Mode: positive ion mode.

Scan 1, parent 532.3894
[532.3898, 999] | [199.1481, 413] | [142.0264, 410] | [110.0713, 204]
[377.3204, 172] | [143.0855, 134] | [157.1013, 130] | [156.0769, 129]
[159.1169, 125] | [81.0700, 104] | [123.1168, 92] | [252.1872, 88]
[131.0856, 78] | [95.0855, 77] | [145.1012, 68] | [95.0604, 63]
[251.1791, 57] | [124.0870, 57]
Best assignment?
Tentative composition C34H50N3O2+. Another ion of the same compound would help confirm this. (p = 0.78). Elutes at 10.5 min.

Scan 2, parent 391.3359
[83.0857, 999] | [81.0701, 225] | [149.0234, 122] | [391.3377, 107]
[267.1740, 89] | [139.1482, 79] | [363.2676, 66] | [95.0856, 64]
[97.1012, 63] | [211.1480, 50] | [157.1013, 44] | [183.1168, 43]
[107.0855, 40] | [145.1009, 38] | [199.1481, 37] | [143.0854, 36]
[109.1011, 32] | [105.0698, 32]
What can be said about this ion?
Tentative composition C29H43+. (p = 0.78). Elutes at 10.5 min.

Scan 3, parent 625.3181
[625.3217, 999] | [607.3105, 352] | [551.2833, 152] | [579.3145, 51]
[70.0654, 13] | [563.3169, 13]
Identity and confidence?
Neutral losses: CH2O2 to 579.3145. Formula candidates: C39H46ClN2O3+ 0.10. Elutes at 10.5 min.

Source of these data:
Sample origin: Ampelomyces
Acquired on: Q Exactive
This injection: method: Scherzo column, positive ESI, Q Exactive; extract: methanol-water (1:1); material: fungal Mycelia; time: 1 month
Study: Tomato Endophyte Positive Mode
Repository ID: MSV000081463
